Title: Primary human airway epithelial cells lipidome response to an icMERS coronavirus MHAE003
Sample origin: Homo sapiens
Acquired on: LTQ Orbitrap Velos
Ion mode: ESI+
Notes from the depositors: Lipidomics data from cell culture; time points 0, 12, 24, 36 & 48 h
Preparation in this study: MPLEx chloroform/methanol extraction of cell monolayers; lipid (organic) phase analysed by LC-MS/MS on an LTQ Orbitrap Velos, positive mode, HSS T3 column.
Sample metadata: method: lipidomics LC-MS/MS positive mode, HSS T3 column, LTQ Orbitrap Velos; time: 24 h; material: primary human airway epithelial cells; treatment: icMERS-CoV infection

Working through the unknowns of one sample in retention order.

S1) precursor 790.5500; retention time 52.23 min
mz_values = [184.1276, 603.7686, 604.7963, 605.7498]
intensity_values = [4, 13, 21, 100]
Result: Ion formula probably C42H79NO10P+. What was isolated is the M+2 isotope of that ion.

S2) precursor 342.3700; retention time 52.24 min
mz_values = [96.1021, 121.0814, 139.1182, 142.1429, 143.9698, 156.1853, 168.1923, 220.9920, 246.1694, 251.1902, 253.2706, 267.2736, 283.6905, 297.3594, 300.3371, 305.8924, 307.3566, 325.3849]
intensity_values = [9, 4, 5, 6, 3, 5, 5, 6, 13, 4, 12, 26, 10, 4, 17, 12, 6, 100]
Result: Ion formula probably C22H48NO+. This scan alone may not settle the call. Much of the strong signal is not assigned to this ion.

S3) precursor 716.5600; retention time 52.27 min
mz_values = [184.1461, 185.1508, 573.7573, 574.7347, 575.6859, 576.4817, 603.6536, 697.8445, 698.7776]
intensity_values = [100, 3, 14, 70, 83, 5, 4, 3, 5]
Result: Ion formula probably C40H79NO7P+. This scan alone may not settle the call. Much of the strong signal is not assigned to this ion.

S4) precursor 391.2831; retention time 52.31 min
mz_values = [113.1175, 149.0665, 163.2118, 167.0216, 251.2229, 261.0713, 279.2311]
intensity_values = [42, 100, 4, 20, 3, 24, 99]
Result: Ion formula probably C24H39O4+. This scan alone may not settle the call. Much of the strong signal is not assigned to this ion.

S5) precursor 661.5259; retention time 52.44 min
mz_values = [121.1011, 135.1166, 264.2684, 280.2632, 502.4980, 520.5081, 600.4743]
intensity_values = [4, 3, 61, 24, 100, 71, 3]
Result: Likely the lipid PE-Cer 34:1;O2 (C36H73N2O6P, [M+H]+).
Peak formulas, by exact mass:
- 520.5081: C34H66NO2+
- 502.4980: C34H64NO+
- 280.2632: C18H34NO+
- 264.2684: C18H34N+

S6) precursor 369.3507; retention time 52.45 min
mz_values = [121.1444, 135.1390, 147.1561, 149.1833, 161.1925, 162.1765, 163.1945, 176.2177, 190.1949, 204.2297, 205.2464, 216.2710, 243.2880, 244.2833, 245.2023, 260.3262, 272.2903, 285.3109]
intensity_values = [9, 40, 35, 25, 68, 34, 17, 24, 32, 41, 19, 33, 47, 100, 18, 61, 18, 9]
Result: The ion is C27H45+. This scan alone may not settle the call. Much of the strong signal is not assigned to this ion.

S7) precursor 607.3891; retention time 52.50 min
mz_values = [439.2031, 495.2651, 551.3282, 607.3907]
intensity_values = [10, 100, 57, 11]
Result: Ion C38H56O4P+, likely [M+H]+ of C38H55O4P; structure open.
Chance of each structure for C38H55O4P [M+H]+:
- CC(C)(C)c1ccc(OP(=O)(Oc2ccc(C(C)(C)C)cc2C(C)(C)C)Oc2ccc(C(C)(C)C)cc2C(C)(C)C)cc1 (in silico) 16%
- (2-tert-butylphenyl) bis(2,4-ditert-butylphenyl) phosphate, CC(C)(C)c1ccc(OP(=O)(Oc2ccccc2C(C)(C)C)Oc2ccc(C(C)(C)C)cc2C(C)(C)C)c(C(C)(C)C)c1 4%
- not listed 80%
Peak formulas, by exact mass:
- 607.3907: precursor
- 551.3282: C34H48O4P+ (loss of C4H8)
- 495.2651: C30H40O4P+
- 439.2031: C26H32O4P+

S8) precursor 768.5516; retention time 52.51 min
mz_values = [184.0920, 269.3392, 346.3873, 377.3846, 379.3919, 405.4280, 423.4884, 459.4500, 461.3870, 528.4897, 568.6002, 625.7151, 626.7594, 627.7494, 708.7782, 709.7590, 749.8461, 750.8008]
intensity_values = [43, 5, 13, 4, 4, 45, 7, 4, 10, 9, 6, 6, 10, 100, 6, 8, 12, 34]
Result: Ion formula probably C43H79NO8P+. Much of the strong signal is not assigned to this ion.

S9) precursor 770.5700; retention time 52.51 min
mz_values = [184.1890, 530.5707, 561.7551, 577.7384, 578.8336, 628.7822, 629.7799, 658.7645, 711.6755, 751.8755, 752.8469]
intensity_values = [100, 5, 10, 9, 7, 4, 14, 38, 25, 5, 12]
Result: Ion formula probably C43H81NO8P+. This scan alone may not settle the call. Much of the strong signal is not assigned to this ion.

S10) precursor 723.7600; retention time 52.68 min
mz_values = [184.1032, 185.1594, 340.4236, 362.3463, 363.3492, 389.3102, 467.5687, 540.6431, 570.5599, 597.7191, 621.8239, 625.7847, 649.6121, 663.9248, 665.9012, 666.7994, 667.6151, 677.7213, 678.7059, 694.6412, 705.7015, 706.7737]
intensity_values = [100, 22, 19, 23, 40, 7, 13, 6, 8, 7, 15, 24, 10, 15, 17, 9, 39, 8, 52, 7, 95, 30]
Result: Mass differences fit C2H7N to 678.7059, H3PO4 to 625.7847.

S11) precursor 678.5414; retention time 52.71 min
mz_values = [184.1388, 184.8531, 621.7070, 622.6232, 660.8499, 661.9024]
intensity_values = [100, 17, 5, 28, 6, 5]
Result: Likely inorganic or metal-containing ion.

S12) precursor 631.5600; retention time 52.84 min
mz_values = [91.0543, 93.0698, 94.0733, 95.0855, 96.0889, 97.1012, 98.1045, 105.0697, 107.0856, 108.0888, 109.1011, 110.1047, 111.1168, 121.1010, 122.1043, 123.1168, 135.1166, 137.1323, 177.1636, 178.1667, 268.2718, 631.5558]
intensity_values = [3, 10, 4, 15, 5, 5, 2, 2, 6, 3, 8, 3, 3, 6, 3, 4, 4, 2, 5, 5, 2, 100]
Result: By mass alone: 137.1323 C10H17+, 135.1166 C10H15+, 123.1168 C9H15+, 121.1010 C9H13+, 111.1168 C8H15+, 109.1011 C8H13+, 107.0856 C8H11+, 105.0697 C8H9+, 97.1012 C7H13+, 95.0855 C7H11+, 93.0698 C7H9+, 91.0543 C7H7+. Commonly read as 91.0543 (benzyl or tropylium), though other structures fit.

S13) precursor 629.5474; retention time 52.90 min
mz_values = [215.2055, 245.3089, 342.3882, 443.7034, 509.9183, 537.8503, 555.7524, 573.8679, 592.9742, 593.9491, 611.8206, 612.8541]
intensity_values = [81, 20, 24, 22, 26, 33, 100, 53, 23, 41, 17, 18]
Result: Likely inorganic or metal-containing ion.

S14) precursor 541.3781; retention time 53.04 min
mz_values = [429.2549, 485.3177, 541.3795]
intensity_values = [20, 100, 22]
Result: Ion formula probably C34H54O3P+.
Peak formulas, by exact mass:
- 541.3795: precursor
- 485.3177: C30H46O3P+ (loss of C4H8)
- 429.2549: C26H38O3P+

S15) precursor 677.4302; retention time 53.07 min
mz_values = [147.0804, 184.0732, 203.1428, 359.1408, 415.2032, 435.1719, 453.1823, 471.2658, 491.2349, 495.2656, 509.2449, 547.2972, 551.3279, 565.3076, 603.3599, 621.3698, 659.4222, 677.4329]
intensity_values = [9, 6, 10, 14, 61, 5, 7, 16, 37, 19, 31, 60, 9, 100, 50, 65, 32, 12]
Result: Ion formula probably C42H62O5P+.
Peak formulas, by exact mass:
- 677.4329: precursor
- 659.4222: C42H60O4P+ (loss of H2O)
- 621.3698: C38H54O5P+ (loss of C4H8)
- 603.3599: C38H52O4P+ (loss of C4H10O)
- 565.3076: C34H46O5P+
- 551.3279: C34H48O4P+
- 547.2972: C34H44O4P+
- 509.2449: C30H38O5P+
- 495.2656: C30H40O4P+
- 491.2349: C30H36O4P+
- 471.2658: C28H40O4P+
- 453.1823: C26H30O5P+
- 435.1719: C26H28O4P+
- 415.2032: C24H32O4P+
- 203.1428: C14H19O+
- 147.0804: C10H11O+

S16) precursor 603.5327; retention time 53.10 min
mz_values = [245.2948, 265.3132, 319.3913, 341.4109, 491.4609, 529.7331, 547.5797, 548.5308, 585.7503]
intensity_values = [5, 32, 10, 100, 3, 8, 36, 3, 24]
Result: The ion is C39H71O4+. This scan alone may not settle the call.

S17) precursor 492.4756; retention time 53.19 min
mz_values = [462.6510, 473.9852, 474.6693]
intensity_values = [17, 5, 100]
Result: Ion formula probably C32H62NO2+. This ion alone may not settle the call. Much of the strong signal is not assigned to this ion.

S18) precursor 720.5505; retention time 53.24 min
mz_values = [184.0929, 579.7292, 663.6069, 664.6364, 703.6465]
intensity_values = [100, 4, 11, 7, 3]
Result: Ion formula probably C39H79NO8P+. This scan alone may not settle the call.

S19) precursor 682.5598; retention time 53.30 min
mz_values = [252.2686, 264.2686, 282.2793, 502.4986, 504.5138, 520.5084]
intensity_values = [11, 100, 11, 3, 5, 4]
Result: A weak lead: HexCer 34:1;O2, C40H77NO8, [M+H-H2O]+.
Peak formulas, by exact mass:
- 504.5138: C34H66NO+
- 282.2793: C18H36NO+
- 264.2686: C18H34N+
- 252.2686: C17H34N+

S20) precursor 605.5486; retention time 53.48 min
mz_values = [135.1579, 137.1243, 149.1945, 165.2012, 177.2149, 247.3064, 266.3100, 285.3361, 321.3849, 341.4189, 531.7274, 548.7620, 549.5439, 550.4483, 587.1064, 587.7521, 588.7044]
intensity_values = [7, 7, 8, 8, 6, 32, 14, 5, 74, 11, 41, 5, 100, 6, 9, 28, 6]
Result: The ion is C39H73O4+. This scan alone may not settle the call.

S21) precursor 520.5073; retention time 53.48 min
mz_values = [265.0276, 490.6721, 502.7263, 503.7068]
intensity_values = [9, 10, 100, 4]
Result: Ion formula probably C34H66NO2+. Much of the strong signal is not assigned to this ion.

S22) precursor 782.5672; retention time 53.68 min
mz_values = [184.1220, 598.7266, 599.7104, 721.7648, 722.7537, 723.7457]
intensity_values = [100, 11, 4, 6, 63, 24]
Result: Ion formula probably C44H81NO8P+. This scan alone may not settle the call. Much of the strong signal is not assigned to this ion.
